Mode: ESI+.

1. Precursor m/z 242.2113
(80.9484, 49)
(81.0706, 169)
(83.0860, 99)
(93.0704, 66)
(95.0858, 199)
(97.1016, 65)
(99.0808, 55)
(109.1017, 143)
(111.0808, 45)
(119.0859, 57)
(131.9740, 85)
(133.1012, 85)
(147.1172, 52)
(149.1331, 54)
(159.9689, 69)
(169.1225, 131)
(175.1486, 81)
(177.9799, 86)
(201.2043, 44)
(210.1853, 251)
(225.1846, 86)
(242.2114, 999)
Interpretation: Tentatively methyl (Z)-13-aminotridec-8-enoate, COC(=O)CCCCCCC=CCCCCN or a related isomer (C14H27NO2, [M+H]+). Estimated probability 0.52. Observed at 564 s.
Candidates for C14H27NO2 [M+H]+, with the chance of each: methyl (Z)-13-aminotridec-8-enoate, COC(=O)CCCCCCC=CCCCCN (0.52); not listed (0.48)
Peak assignments: 81.0706 C6H9+; 83.0860 C6H11+; 93.0704 C7H9+; 95.0858 C7H11+; 97.1016 C7H13+; 99.0808 C6H11O+; 109.1017 C8H13+; 111.0808 C7H11O+; 119.0859 C9H11+; 133.1012 C10H13+; 147.1172 C11H15+; 149.1331 C11H17+; 169.1225 C10H17O2+; 175.1486 C13H19+; 210.1853 C13H24NO+; 225.1846 C14H25O2+; 242.2114 C14H28NO2+ precursor

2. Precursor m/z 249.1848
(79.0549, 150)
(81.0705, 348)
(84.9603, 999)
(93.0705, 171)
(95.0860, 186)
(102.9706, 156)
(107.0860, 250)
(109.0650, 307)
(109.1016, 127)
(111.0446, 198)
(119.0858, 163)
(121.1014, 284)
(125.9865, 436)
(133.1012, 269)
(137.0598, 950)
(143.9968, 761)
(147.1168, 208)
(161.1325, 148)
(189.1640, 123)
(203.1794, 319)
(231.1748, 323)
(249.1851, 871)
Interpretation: Composition C16H25O2+; not identified further. Estimated probability 0.98. Observed at 535 s.
Peak assignments: 79.0549 C6H7+; 81.0705 C6H9+; 93.0705 C7H9+; 95.0860 C7H11+; 107.0860 C8H11+; 109.0650 C7H9O+; 109.1016 C8H13+; 111.0446 C6H7O2+; 119.0858 C9H11+; 121.1014 C9H13+; 133.1012 C10H13+; 137.0598 C8H9O2+; 147.1168 C11H15+; 161.1325 C12H17+; 189.1640 C14H21+; 203.1794 C15H23+; 231.1748 C16H23O+; 249.1851 C16H25O2+ precursor

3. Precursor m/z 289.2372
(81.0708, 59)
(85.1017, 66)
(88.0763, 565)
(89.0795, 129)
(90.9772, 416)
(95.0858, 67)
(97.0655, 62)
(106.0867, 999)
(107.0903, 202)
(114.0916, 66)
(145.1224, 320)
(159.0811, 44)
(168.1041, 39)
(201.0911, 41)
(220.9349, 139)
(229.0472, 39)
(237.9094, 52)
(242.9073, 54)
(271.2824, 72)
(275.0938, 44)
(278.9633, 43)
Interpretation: Composition C16H33O4+; not identified further. Observed at 559 s.

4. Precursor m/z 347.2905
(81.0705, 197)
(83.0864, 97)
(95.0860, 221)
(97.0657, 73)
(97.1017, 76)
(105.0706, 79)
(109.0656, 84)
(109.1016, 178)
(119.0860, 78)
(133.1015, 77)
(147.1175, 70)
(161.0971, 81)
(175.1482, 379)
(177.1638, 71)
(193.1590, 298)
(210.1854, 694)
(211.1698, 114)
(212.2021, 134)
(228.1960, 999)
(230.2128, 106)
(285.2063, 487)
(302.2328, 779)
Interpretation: Losses from the precursor: C2H7N to 302.2328. Low-mass fragments fit 147.1175 C11H15+, 133.1015 C10H13+, 119.0860 C9H11+, 109.1016 C8H13+, 105.0706 C8H9+, 97.1017 C7H13+, 95.0860 C7H11+, 81.0705 C6H9+. Formula candidates: C18H39N2O4+ 0.38. Observed at 464 s.

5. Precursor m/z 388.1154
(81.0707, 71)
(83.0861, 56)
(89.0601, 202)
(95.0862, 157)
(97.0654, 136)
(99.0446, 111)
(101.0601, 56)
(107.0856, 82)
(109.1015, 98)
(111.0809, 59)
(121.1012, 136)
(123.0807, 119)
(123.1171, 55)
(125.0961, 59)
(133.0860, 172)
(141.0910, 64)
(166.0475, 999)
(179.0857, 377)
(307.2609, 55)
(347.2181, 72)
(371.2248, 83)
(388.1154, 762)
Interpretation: Formula candidates: C16H23NO8P+ 0.61; C21H19NNaO5+ 0.15. Assuming C16H23NO8P+: fragments: 179.0857 C14H11+, 141.0910 C8H13O2+, 133.0860 C6H13O3+, 125.0961 C8H13O+, 123.1171 C9H15+, 123.0807 C8H11O+, 121.1012 C9H13+, 111.0809 C7H11O+, 109.1015 C8H13+, 107.0856 C8H11+, 101.0601 C5H9O2+, 99.0446 C5H7O2+, 97.0654 C6H9O+, 95.0862 C7H11+, 89.0601 C4H9O2+, 83.0861 C6H11+, 81.0707 C6H9+. Observed at 582 s.

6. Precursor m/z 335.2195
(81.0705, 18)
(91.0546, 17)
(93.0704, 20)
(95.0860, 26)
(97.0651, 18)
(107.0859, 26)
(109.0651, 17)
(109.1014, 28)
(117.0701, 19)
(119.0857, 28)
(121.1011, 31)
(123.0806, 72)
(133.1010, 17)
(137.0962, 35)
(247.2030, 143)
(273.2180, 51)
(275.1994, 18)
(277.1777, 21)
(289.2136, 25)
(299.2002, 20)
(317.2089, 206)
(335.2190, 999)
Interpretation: C18H32NaO4+; most likely C18H32O4 as [M+Na]+. No structure assigned. Estimated probability 0.79. Observed at 578 s.
Peak assignments: 81.0705 C6H9+; 91.0546 C7H7+; 93.0704 C7H9+; 95.0860 C7H11+; 97.0651 C6H9O+; 107.0859 C8H11+; 109.0651 C7H9O+; 109.1014 C8H13+; 117.0701 C9H9+; 119.0857 C9H11+; 121.1011 C9H13+; 123.0806 C8H11O+; 133.1010 C10H13+; 137.0962 C9H13O+; 247.2030 C15H28NaO+; 275.1994 C16H28NaO2+; 277.1777 C15H26NaO3+; 289.2136 C17H30NaO2+; 317.2089 C18H30NaO3+; 335.2190 C18H32NaO4+ precursor

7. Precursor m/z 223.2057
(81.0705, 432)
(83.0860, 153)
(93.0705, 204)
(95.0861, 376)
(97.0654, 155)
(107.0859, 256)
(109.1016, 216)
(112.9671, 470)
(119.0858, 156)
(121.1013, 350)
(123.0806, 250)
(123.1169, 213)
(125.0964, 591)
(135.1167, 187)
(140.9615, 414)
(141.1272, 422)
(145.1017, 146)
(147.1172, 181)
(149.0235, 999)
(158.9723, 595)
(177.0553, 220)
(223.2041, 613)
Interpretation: Low-mass fragments fit 135.1167 C10H15+, 125.0964 C8H13O+, 123.1169 C9H15+, 123.0806 C8H11O+, 121.1013 C9H13+, 109.1016 C8H13+, 107.0859 C8H11+, 97.0654 C6H9O+, 95.0861 C7H11+, 93.0705 C7H9+, 83.0860 C6H11+, 81.0705 C6H9+. Observed at 612 s.

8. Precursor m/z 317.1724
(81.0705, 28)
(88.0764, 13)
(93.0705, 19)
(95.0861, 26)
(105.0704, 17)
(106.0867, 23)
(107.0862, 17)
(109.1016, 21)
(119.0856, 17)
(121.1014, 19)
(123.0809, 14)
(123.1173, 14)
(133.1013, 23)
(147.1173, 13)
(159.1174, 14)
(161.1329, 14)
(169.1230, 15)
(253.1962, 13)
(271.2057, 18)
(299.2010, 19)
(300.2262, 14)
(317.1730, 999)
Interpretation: C17H26NaO4+; most likely C17H26O4 as [M+Na]+. No structure assigned. Estimated probability 0.74. Observed at 602 s.
Peak assignments: 81.0705 C6H9+; 93.0705 C7H9+; 95.0861 C7H11+; 105.0704 C8H9+; 107.0862 C8H11+; 109.1016 C8H13+; 119.0856 C9H11+; 121.1014 C9H13+; 123.0809 C8H11O+; 123.1173 C9H15+; 133.1013 C10H13+; 147.1173 C11H15+; 159.1174 C12H15+; 161.1329 C12H17+; 169.1230 C10H17O2+; 317.1730 C17H26NaO4+ precursor

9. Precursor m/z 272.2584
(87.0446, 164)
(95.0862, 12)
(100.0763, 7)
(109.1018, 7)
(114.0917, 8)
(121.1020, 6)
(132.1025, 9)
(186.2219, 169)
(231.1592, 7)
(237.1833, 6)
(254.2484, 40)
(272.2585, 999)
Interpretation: Likely 3-carboxypropyl-decyl-dimethylazanium, CCCCCCCCCC[N+](C)(C)CCCC(=O)O or a close isomer (C16H34NO2, [M]+). Estimated probability 0.75. Observed at 475 s.
Candidates for C16H34NO2 [M]+, with the chance of each: 3-carboxypropyl-decyl-dimethylazanium, CCCCCCCCCC[N+](C)(C)CCCC(=O)O (0.75); not listed (0.25)
Peak assignments: 87.0446 C4H7O2+; 95.0862 C7H11+; 100.0763 C5H10NO+; 109.1018 C8H13+; 114.0917 C6H12NO+; 132.1025 C6H14NO2+; 186.2219 C12H28N+; 254.2484 C16H32NO+; 272.2585 C16H34NO2+ precursor

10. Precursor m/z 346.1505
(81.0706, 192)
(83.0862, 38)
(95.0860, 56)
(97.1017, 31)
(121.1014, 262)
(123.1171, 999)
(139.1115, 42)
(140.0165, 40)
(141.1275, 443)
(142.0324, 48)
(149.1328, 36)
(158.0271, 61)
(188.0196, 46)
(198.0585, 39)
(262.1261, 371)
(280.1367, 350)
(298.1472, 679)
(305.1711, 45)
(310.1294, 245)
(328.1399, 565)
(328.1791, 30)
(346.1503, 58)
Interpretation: C16H28NO3S2+; most likely C16H27NO3S2 as [M+H]+. No structure assigned. Estimated probability 0.75. Observed at 541 s.
Peak assignments: 81.0706 C6H9+; 95.0860 C7H11+; 121.1014 C9H13+; 123.1171 C9H15+; 139.1115 C9H15O+; 140.0165 C6H6NOS+; 141.1275 C9H17O+; 142.0324 C6H8NOS+; 158.0271 C6H8NO2S+; 188.0196 C7H10NOS2+; 262.1261 C15H20NOS+; 280.1367 C15H22NO2S+; 298.1472 C15H24NO3S+; 310.1294 C16H24NOS2+; 328.1399 C16H26NO2S2+; 346.1503 C16H28NO3S2+ precursor

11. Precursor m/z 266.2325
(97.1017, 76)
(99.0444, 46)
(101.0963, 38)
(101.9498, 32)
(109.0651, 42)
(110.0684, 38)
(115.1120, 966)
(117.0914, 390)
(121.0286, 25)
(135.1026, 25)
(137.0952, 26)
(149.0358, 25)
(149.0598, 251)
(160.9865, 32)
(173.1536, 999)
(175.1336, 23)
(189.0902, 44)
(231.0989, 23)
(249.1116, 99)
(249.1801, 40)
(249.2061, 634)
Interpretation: Tentatively Tri(propylene glycol) butyl ether, CCCCOCC(C)OCC(C)OCC(C)O (C13H28O4, [M+NH4]+). Likely class: Organooxygen compounds. Estimated probability 0.69. Observed at 482 s.
Candidates for C13H28O4 [M+NH4]+, with the chance of each: Tri(propylene glycol) butyl ether, CCCCOCC(C)OCC(C)OCC(C)O (0.69); 3-[3-(3-butoxypropoxy)propoxy]propan-1-ol, CCCCOCCCOCCCOCCCO (0.08); not listed (0.23)
Peak assignments: 97.1017 C7H13+; 99.0444 C5H7O2+; 109.0651 C7H9O+; 115.1120 C7H15O+; 117.0914 C6H13O2+; 173.1536 C10H21O2+; 249.2061 C13H29O4+

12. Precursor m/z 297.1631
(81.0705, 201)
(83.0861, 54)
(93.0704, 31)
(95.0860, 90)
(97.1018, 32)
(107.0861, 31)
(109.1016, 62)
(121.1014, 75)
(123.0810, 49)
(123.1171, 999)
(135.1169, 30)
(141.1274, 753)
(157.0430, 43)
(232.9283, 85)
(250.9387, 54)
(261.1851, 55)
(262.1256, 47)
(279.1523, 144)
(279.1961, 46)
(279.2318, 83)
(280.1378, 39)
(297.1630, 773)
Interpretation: Losses from the precursor: H2O to 279.1523. Low-mass fragments fit 141.1274 C9H17O+, 123.1171 C9H15+, 121.1014 C9H13+, 109.1016 C8H13+, 95.0860 C7H11+, 83.0861 C6H11+, 81.0705 C6H9+. Observed at 587 s.

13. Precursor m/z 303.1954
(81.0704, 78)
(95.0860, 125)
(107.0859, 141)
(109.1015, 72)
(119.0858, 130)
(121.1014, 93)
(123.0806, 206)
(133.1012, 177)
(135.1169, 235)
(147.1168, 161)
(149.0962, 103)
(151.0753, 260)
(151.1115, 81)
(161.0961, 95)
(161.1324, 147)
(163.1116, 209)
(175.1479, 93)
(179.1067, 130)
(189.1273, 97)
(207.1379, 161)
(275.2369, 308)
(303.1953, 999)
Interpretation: Composition C19H27O3+; not identified further. Estimated probability 1.00. Observed at 577 s.
Candidates for C19H26O3 [M+H]+, with the chance of each: Allethrin, C=CCC1=C(C)C(OC(=O)C2C(C=C(C)C)C2(C)C)CC1=O (0.44); not listed (0.56)
Peak assignments: 81.0704 C6H9+; 95.0860 C7H11+; 107.0859 C8H11+; 109.1015 C8H13+; 119.0858 C9H11+; 121.1014 C9H13+; 123.0806 C8H11O+; 133.1012 C10H13+; 135.1169 C10H15+; 147.1168 C11H15+; 149.0962 C10H13O+; 151.0753 C9H11O2+; 151.1115 C10H15O+; 161.0961 C11H13O+; 161.1324 C12H17+; 163.1116 C11H15O+; 175.1479 C13H19+; 179.1067 C11H15O2+; 189.1273 C13H17O+; 207.1379 C13H19O2+; 303.1953 C19H27O3+ precursor

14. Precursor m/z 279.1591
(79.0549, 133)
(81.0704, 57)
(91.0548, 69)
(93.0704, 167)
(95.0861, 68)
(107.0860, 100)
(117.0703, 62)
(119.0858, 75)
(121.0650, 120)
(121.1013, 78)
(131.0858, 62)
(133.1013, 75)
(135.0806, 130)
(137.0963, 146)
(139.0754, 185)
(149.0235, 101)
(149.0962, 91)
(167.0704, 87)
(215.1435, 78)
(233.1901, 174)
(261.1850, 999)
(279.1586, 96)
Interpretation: C16H23O4+; most likely C16H22O4 as [M+H]+. No structure assigned. Observed at 454 s.

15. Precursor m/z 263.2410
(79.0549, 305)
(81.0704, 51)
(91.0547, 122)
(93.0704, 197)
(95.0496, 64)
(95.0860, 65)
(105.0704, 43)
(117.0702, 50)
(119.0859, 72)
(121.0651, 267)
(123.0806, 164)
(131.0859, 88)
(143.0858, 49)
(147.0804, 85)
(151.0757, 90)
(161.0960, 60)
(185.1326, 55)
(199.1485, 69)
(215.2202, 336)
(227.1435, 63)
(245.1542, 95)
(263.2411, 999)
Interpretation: Composition C14H32NO3+; not identified further. What was isolated is the M+1 isotope of that ion. Observed at 453 s.

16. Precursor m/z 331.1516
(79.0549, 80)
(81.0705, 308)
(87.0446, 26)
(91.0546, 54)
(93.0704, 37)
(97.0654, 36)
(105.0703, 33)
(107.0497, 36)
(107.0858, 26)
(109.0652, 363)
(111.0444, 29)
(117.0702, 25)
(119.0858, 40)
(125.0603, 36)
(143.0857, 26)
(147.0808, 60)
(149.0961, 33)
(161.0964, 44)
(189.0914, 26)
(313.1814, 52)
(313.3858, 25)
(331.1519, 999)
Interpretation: Best ion formula, uncertain: C17H24NaO5+. Estimated probability 0.60. Observed at 490 s.
Peak assignments: 79.0549 C6H7+; 81.0705 C6H9+; 87.0446 C4H7O2+; 91.0546 C7H7+; 93.0704 C7H9+; 97.0654 C6H9O+; 105.0703 C8H9+; 107.0497 C7H7O+; 107.0858 C8H11+; 109.0652 C7H9O+; 111.0444 C6H7O2+; 117.0702 C9H9+; 119.0858 C9H11+; 125.0603 C7H9O2+; 143.0857 C11H11+; 147.0808 C10H11O+; 149.0961 C10H13O+; 161.0964 C11H13O+; 189.0914 C12H13O2+; 331.1519 C17H24NaO5+ precursor

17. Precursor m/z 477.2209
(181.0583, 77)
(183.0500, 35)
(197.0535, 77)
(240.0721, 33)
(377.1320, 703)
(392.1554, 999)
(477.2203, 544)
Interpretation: Formula candidates: C22H34N2NaO8+ 0.36. Observed at 551 s.

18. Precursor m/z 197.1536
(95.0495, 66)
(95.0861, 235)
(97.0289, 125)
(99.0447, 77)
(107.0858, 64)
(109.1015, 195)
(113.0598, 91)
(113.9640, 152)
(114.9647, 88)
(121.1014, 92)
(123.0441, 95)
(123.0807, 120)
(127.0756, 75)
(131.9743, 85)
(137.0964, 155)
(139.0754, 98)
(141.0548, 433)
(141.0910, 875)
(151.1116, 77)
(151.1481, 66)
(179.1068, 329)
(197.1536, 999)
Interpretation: C12H21O2+; most likely C12H20O2 as [M+H]+. No structure assigned. Estimated probability 0.87. Observed at 597 s.
Peak assignments: 95.0495 C6H7O+; 95.0861 C7H11+; 97.0289 C5H5O2+; 99.0447 C5H7O2+; 107.0858 C8H11+; 109.1015 C8H13+; 113.0598 C6H9O2+; 121.1014 C9H13+; 123.0807 C8H11O+; 127.0756 C7H11O2+; 137.0964 C9H13O+; 139.0754 C8H11O2+; 141.0910 C8H13O2+; 151.1116 C10H15O+; 151.1481 C11H19+; 197.1536 C12H21O2+ precursor

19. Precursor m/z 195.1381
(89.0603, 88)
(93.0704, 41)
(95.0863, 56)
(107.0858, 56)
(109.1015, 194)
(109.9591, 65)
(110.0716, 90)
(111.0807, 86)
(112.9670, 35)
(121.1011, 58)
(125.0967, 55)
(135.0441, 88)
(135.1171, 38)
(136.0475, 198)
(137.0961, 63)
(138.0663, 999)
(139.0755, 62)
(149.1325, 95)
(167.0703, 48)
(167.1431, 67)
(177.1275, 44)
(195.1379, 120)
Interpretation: Composition C12H19O2+; not identified further. Observed at 507 s.

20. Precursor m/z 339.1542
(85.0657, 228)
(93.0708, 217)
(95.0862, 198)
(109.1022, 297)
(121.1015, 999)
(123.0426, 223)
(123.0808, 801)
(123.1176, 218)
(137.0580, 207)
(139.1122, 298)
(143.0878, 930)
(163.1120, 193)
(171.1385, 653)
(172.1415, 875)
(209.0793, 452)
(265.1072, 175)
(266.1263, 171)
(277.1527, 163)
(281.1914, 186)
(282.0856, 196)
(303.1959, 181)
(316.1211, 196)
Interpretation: Low-mass fragments fit 171.1385 C10H19O2+, 163.1120 C11H15O+, 139.1122 C9H15O+, 123.1176 C9H15+, 123.0808 C8H11O+, 121.1015 C9H13+, 95.0862 C7H11+. Observed at 545 s.

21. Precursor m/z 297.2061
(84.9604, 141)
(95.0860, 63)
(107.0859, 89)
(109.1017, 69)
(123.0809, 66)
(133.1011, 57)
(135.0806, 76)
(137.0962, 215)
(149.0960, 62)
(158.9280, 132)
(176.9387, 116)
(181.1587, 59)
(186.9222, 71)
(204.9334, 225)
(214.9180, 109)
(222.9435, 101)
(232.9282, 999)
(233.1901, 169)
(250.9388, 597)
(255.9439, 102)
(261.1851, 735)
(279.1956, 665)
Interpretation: Composition C17H29O4+; not identified further. This ion alone may not settle the call. Some main peaks are unassigned, so the spectrum may be mixed. Observed at 454 s.

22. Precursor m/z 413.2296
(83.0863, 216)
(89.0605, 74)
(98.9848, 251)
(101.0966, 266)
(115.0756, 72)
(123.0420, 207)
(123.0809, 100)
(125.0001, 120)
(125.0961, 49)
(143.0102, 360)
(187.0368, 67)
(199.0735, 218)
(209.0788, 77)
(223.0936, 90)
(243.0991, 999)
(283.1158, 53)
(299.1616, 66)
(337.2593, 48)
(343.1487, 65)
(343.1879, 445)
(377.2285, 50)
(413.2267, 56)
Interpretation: C18H38O8P+; most likely C18H37O8P as [M+H]+. No structure assigned. Likely class: Organic phosphoric acids and derivatives. Estimated probability 0.85. Observed at 565 s.
Candidates for C18H37O8P [M+H]+, with the chance of each: bis(2-butoxyethyl) 2-(4-oxobutoxy)ethyl phosphate, CCCCOCCOP(=O)(OCCOCCCC)OCCOCCCC=O (0.07); CCCCOCCOP(=O)(OCCOCCCC)OCCOCCC(C)=O (in silico) (0.07); not listed (0.86)
Peak assignments: 83.0863 C6H11+; 89.0605 C4H9O2+; 98.9848 H4O4P+; 101.0966 C6H13O+; 115.0756 C6H11O2+; 123.0809 C8H11O+; 125.0001 C2H6O4P+; 125.0961 C8H13O+; 143.0102 C2H8O5P+; 187.0368 C4H12O6P+; 199.0735 C6H16O5P+; 243.0991 C8H20O6P+; 299.1616 C12H28O6P+; 343.1879 C14H32O7P+; 413.2267 C18H38O8P+ precursor

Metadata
Source: Pseudo-nitzschia pungens
Instrument: Q Exactive
Run details: method: Q Exactive, positive mode, top5 DDA; extract: 20% methanol; material: cell extract
Dataset: Pseudonitzschia Cell Extracts 191228
